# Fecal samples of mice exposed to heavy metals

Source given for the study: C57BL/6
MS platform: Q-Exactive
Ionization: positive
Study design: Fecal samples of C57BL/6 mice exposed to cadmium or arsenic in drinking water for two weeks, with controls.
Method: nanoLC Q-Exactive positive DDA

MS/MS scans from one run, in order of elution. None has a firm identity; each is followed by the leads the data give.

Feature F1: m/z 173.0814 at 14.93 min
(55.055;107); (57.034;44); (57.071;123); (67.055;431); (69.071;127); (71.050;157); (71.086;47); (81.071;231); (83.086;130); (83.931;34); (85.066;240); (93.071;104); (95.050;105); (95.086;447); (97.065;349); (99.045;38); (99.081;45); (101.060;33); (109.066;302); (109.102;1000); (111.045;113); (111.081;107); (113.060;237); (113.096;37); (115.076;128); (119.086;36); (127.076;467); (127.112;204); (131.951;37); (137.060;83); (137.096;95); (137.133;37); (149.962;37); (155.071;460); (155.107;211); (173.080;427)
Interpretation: The ion is C8H13O4+. May be an in-source fragment.
Peak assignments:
55.055 C4H7+
57.034 C3H5O+
57.071 C4H9+
67.055 C5H7+
69.071 C5H9+
71.050 C4H7O+
71.086 C5H11+
81.071 C6H9+ (loss of C2H4O4)
83.086 C6H11+ (loss of C2H2O4)
85.066 C5H9O+ (loss of C3H4O3)
93.071 C7H9+ (loss of CH4O4)
95.050 C6H7O+ (loss of C2H6O3)
95.086 C7H11+ (loss of CH2O4)
97.065 C6H9O+ (loss of C2H4O3)
99.081 C6H11O+ (loss of C2H2O3)
109.066 C7H9O+ (loss of CH2O2 + H2O)
111.045 C6H7O2+ (loss of C2H6O2)
111.081 C7H11O+ (loss of CH2O3)
113.060 C6H9O2+ (loss of C2H4O2)
115.076 C6H11O2+ (loss of C2H2O2)
127.076 C7H11O2+ (loss of CH2O2)
137.060 C8H9O2+ (loss of 2 H2O)
155.071 C8H11O3+ (loss of H2O)
173.080 C8H13O4+ precursor

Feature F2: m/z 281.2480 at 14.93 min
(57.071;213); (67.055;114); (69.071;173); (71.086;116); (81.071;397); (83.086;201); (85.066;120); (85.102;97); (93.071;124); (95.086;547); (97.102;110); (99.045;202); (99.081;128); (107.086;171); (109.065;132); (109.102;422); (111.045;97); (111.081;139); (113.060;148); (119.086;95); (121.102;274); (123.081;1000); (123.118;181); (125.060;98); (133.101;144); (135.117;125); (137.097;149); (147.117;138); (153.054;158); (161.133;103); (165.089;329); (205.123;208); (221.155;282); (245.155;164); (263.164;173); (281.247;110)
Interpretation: Ion C18H33O2+, likely [M+H]+ of C18H32O2; structure open.
Peak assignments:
57.071 C4H9+
67.055 C5H7+
69.071 C5H9+
71.086 C5H11+
81.071 C6H9+
83.086 C6H11+
85.066 C5H9O+
85.102 C6H13+
93.071 C7H9+
95.086 C7H11+
97.102 C7H13+
99.045 C5H7O2+
99.081 C6H11O+
107.086 C8H11+
109.065 C7H9O+
109.102 C8H13+
111.045 C6H7O2+
111.081 C7H11O+
113.060 C6H9O2+
119.086 C9H11+
121.102 C9H13+
123.081 C8H11O+
123.118 C9H15+
125.060 C7H9O2+
133.101 C10H13+
135.117 C10H15+
137.097 C9H13O+
147.117 C11H15+
281.247 C18H33O2+ precursor

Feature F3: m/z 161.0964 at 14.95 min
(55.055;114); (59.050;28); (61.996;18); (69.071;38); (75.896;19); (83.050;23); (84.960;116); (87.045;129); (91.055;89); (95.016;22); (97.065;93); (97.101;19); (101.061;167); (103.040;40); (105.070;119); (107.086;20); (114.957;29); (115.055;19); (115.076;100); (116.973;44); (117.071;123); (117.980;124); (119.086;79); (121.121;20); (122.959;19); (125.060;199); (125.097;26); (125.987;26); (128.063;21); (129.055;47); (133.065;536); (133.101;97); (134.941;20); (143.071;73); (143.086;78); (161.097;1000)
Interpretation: Best ion formula, uncertain: C11H13O+.
Peak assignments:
55.055 C4H7+
59.050 C3H7O+
69.071 C5H9+ (loss of C6H4O)
83.050 C5H7O+ (loss of C6H6)
91.055 C7H7+ (loss of C4H6O)
97.065 C6H9O+ (loss of C5H4)
105.070 C8H9+ (loss of C3H4O)
117.071 C9H9+ (loss of C2H4O)
119.086 C9H11+ (loss of C2H2O)
133.065 C9H9O+ (loss of C2H4)
133.101 C10H13+ (loss of CO)
143.086 C11H11+ (loss of H2O)
161.097 C11H13O+ precursor

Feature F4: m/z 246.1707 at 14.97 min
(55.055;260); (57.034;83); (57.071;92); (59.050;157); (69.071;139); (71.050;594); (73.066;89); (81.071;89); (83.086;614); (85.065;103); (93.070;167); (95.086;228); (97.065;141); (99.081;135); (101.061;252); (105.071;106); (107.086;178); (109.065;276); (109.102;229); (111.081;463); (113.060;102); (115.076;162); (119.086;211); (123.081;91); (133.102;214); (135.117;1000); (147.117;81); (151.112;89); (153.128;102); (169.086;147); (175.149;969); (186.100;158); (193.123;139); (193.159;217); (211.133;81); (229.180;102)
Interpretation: Ion C12H24NO4+, likely [M+NH4]+ of C12H20O4; structure open.
Peak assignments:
55.055 C4H7+
57.034 C3H5O+
57.071 C4H9+
59.050 C3H7O+
69.071 C5H9+
71.050 C4H7O+
73.066 C4H9O+
81.071 C6H9+
83.086 C6H11+
85.065 C5H9O+
93.070 C7H9+
95.086 C7H11+
97.065 C6H9O+
99.081 C6H11O+
101.061 C5H9O2+
105.071 C8H9+
107.086 C8H11+
109.065 C7H9O+
109.102 C8H13+
111.081 C7H11O+
113.060 C6H9O2+
115.076 C6H11O2+
119.086 C9H11+
123.081 C8H11O+
133.102 C10H13+
135.117 C10H15+
147.117 C11H15+ (loss of CH9NO4)
151.112 C10H15O+ (loss of C2H9NO3)
153.128 C10H17O+ (loss of C2H7NO3)
169.086 C9H13O3+ (loss of C3H11NO)
193.123 C12H17O2+ (loss of 2 H2O + NH3)
211.133 C12H19O3+ (loss of H2O + NH3)

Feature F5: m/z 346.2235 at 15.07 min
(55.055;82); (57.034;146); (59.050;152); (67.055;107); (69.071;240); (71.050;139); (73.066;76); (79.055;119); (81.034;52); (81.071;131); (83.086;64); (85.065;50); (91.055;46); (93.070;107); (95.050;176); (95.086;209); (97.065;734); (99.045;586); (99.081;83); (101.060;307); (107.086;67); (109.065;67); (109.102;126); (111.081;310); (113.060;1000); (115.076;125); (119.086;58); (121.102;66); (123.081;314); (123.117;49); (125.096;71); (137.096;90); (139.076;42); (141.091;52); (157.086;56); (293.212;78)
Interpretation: Ion C17H32NO6+, likely [M+NH4]+ of C17H28O6; structure open.
Peak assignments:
55.055 C4H7+
57.034 C3H5O+
59.050 C3H7O+
67.055 C5H7+
69.071 C5H9+
71.050 C4H7O+
73.066 C4H9O+
79.055 C6H7+
81.034 C5H5O+
81.071 C6H9+
83.086 C6H11+
85.065 C5H9O+
91.055 C7H7+
93.070 C7H9+
95.050 C6H7O+
95.086 C7H11+
97.065 C6H9O+
99.045 C5H7O2+
99.081 C6H11O+
101.060 C5H9O2+
107.086 C8H11+
109.065 C7H9O+
109.102 C8H13+
111.081 C7H11O+
113.060 C6H9O2+
115.076 C6H11O2+
119.086 C9H11+
121.102 C9H13+
123.081 C8H11O+
123.117 C9H15+
125.096 C8H13O+
137.096 C9H13O+
139.076 C8H11O2+
141.091 C8H13O2+
157.086 C8H13O3+

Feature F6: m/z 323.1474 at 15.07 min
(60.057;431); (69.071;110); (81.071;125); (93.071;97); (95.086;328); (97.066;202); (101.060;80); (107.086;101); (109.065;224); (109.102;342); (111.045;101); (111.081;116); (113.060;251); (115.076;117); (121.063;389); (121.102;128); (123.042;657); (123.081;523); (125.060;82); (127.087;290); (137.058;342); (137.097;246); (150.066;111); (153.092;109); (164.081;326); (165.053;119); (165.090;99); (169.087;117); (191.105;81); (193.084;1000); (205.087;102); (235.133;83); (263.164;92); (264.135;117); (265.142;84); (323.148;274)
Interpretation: Best ion formula, uncertain: C15H24NaO6+.
Peak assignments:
69.071 C5H9+
81.071 C6H9+
93.071 C7H9+
95.086 C7H11+
97.066 C6H9O+
101.060 C5H9O2+
107.086 C8H11+
109.065 C7H9O+
109.102 C8H13+
111.045 C6H7O2+
111.081 C7H11O+
113.060 C6H9O2+
115.076 C6H11O2+
121.063 C6H10NaO+
121.102 C9H13+
123.042 C5H8NaO2+
123.081 C8H11O+
125.060 C7H9O2+
137.058 C6H10NaO2+
137.097 C9H13O+
153.092 C9H13O2+
165.053 C7H10NaO3+
165.090 C8H14NaO2+
169.087 C9H13O3+
191.105 C10H16NaO2+
193.084 C9H14NaO3+
205.087 C12H13O3+
235.133 C12H20NaO3+ (loss of C3H4O3)
265.142 C13H22NaO4+ (loss of C2H2O2)
323.148 C15H24NaO6+ precursor

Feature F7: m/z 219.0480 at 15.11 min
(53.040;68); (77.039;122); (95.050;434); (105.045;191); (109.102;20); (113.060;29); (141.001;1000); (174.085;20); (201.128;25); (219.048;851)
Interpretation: Likely Diphenylsulfone, O=S(=O)(c1ccccc1)c1ccccc1 (C12H10O2S, [M+H]+). Class: Benzene and substituted derivatives.
Peak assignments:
53.040 C4H5+
77.039 C6H5+ phenyl
95.050 C6H7O+
141.001 C6H5O2S+ from *S(=O)(=O)c1ccccc1
219.048 C12H11O2S+ precursor
Candidates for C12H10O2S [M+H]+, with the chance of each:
Diphenylsulfone, O=S(=O)(c1ccccc1)c1ccccc1 (74%)
something else (26%)

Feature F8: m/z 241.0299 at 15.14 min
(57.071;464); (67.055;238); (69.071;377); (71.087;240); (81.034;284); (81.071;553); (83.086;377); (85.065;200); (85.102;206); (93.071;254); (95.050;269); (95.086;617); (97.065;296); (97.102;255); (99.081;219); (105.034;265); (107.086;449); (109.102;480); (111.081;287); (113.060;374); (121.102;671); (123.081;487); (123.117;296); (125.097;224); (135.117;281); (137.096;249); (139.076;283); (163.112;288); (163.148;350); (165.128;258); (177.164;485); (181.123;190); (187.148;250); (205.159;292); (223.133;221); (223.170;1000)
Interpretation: The ion is C12H10NaO2S+. This ion alone may not settle the call. Some main peaks are unassigned, so the spectrum may be mixed.

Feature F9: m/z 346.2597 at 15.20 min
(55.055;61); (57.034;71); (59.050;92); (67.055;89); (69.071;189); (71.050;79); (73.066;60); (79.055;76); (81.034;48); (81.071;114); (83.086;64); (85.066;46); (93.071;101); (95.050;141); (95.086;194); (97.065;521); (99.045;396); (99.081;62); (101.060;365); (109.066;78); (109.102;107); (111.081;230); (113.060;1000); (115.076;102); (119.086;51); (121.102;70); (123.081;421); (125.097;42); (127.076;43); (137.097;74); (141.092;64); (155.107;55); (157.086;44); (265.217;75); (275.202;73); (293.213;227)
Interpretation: Ion C18H36NO5+, likely [M+NH4]+ of C18H32O5; structure open.
Peak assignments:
55.055 C4H7+
57.034 C3H5O+
59.050 C3H7O+
67.055 C5H7+
69.071 C5H9+
71.050 C4H7O+
73.066 C4H9O+
79.055 C6H7+
81.034 C5H5O+
81.071 C6H9+
83.086 C6H11+
85.066 C5H9O+
93.071 C7H9+
95.050 C6H7O+
95.086 C7H11+
97.065 C6H9O+
99.045 C5H7O2+
99.081 C6H11O+
101.060 C5H9O2+
109.066 C7H9O+
109.102 C8H13+
111.081 C7H11O+
113.060 C6H9O2+
115.076 C6H11O2+
119.086 C9H11+
121.102 C9H13+
123.081 C8H11O+
125.097 C8H13O+
127.076 C7H11O2+
137.097 C9H13O+
141.092 C8H13O2+
155.107 C9H15O2+
157.086 C8H13O3+
265.217 C17H29O2+ (loss of CH7NO3)
275.202 C18H27O2+ (loss of H9NO3)
293.213 C18H29O3+ (loss of 2 H2O + NH3)

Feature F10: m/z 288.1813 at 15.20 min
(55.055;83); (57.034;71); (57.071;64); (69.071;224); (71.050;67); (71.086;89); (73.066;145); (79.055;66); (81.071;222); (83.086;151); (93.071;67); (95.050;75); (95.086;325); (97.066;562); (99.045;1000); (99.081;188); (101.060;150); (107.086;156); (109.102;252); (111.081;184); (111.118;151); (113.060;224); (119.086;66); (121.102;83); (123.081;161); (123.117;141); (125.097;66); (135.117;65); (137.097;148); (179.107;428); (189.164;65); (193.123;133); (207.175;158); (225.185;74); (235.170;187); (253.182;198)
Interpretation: Best ion formula, uncertain: C14H26NO5+.
Peak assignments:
55.055 C4H7+
57.034 C3H5O+
57.071 C4H9+
69.071 C5H9+
71.050 C4H7O+
71.086 C5H11+
73.066 C4H9O+
79.055 C6H7+
81.071 C6H9+
83.086 C6H11+
93.071 C7H9+
95.050 C6H7O+
95.086 C7H11+
97.066 C6H9O+
99.045 C5H7O2+
99.081 C6H11O+
101.060 C5H9O2+
107.086 C8H11+
109.102 C8H13+
111.081 C7H11O+
111.118 C8H15+
113.060 C6H9O2+
119.086 C9H11+
121.102 C9H13+
123.081 C8H11O+
123.117 C9H15+
125.097 C8H13O+
135.117 C10H15+
137.097 C9H13O+
179.107 C11H15O2+
193.123 C12H17O2+ (loss of C2H9NO3)

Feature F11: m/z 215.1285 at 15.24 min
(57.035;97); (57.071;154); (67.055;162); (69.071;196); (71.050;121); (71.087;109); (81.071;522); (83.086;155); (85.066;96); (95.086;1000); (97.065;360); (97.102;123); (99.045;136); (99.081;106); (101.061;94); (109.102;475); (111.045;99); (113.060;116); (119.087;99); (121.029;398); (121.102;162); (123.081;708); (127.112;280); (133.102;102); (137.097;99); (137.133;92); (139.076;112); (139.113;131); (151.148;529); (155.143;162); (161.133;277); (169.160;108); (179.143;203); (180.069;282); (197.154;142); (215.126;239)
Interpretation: Ion C11H19O4+, likely [M+H]+ of C11H18O4; structure open.
Peak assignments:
57.035 C3H5O+
57.071 C4H9+
67.055 C5H7+
69.071 C5H9+
71.050 C4H7O+
71.087 C5H11+
81.071 C6H9+
83.086 C6H11+
85.066 C5H9O+
95.086 C7H11+
97.065 C6H9O+
97.102 C7H13+
99.045 C5H7O2+
99.081 C6H11O+
101.061 C5H9O2+
109.102 C8H13+
111.045 C6H7O2+
113.060 C6H9O2+
119.087 C9H11+ (loss of C2H8O4)
121.102 C9H13+ (loss of C2H6O4)
123.081 C8H11O+ (loss of C3H8O3)
127.112 C8H15O+ (loss of C3H4O3)
133.102 C10H13+ (loss of CH6O4)
137.097 C9H13O+ (loss of C2H6O3)
137.133 C10H17+ (loss of CH2O4)
139.076 C8H11O2+ (loss of C3H8O2)
139.113 C9H15O+ (loss of C2H4O3)

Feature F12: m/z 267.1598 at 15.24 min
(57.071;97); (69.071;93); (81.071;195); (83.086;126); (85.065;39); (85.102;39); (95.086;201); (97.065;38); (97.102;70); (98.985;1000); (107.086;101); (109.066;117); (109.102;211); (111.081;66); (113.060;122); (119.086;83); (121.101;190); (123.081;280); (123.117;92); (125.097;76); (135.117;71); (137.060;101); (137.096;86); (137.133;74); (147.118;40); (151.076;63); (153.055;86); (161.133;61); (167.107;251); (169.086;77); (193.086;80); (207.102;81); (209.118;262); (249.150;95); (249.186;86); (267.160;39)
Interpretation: The ion is C15H23O4+.
Peak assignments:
57.071 C4H9+
69.071 C5H9+
81.071 C6H9+
83.086 C6H11+
95.086 C7H11+
97.102 C7H13+
107.086 C8H11+
109.066 C7H9O+
109.102 C8H13+
111.081 C7H11O+
113.060 C6H9O2+
119.086 C9H11+
121.101 C9H13+
123.081 C8H11O+
123.117 C9H15+
125.097 C8H13O+
135.117 C10H15+
137.060 C8H9O2+
137.096 C9H13O+
137.133 C10H17+
147.118 C11H15+
151.076 C9H11O2+
153.055 C8H9O3+
161.133 C12H17+
167.107 C10H15O2+
169.086 C9H13O3+ (loss of C6H10O)
209.118 C12H17O3+ (loss of C3H6O)
249.150 C15H21O3+ (loss of H2O)
267.160 C15H23O4+ precursor

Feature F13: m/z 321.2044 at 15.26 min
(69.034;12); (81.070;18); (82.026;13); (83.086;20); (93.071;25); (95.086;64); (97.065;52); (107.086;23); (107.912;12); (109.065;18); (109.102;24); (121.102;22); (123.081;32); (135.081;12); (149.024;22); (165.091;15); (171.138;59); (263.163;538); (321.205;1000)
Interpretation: Ion C17H30NaO4+, likely [M+Na]+ of C17H30O4; structure open.
Peak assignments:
93.071 C7H9+
95.086 C7H11+
97.065 C6H9O+
107.086 C8H11+
109.102 C8H13+
121.102 C9H13+
123.081 C8H11O+
171.138 C10H19O2+
263.163 C14H24NaO3+ (loss of C3H6O)
321.205 C17H30NaO4+ precursor

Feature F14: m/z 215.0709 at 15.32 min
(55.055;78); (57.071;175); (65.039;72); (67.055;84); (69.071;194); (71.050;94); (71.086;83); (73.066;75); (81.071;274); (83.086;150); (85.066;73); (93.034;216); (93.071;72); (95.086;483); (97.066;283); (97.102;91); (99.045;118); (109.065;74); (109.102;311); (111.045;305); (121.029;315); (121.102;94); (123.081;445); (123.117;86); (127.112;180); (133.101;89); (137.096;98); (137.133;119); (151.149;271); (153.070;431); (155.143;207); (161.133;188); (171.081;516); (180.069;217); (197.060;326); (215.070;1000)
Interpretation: The ion is C13H11O3+.

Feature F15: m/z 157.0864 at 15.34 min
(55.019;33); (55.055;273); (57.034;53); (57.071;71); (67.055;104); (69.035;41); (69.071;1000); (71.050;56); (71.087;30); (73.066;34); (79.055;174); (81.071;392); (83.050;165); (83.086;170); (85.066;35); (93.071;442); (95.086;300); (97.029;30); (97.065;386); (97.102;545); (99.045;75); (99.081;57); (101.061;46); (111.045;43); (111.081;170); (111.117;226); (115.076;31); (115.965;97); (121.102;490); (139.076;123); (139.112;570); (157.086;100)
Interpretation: Ion C8H13O3+, likely [M+H]+ of C8H12O3; structure open.
Peak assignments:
55.055 C4H7+
57.034 C3H5O+
57.071 C4H9+
67.055 C5H7+ (loss of C3H6O3)
69.035 C4H5O+ (loss of C4H8O2)
69.071 C5H9+ (loss of C3H4O3)
71.050 C4H7O+ (loss of C4H6O2)
79.055 C6H7+ (loss of C2H6O3)
81.071 C6H9+ (loss of C2H4O3)
83.050 C5H7O+ (loss of C3H6O2)
83.086 C6H11+ (loss of C2H2O3)
93.071 C7H9+ (loss of CH2O2 + H2O)
95.086 C7H11+ (loss of CH2O3)
97.065 C6H9O+ (loss of C2H4O2)
99.045 C5H7O2+ (loss of C3H6O)
99.081 C6H11O+ (loss of C2H2O2)
101.061 C5H9O2+ (loss of C3H4O)
111.045 C6H7O2+ (loss of C2H6O)
111.081 C7H11O+ (loss of CH2O2)
139.076 C8H11O2+ (loss of H2O)
157.086 C8H13O3+ precursor

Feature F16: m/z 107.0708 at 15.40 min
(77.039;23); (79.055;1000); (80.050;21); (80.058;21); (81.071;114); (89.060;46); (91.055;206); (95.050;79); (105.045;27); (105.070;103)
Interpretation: The ion is C4H11O3+. Some main peaks are unassigned, so the spectrum may be mixed.
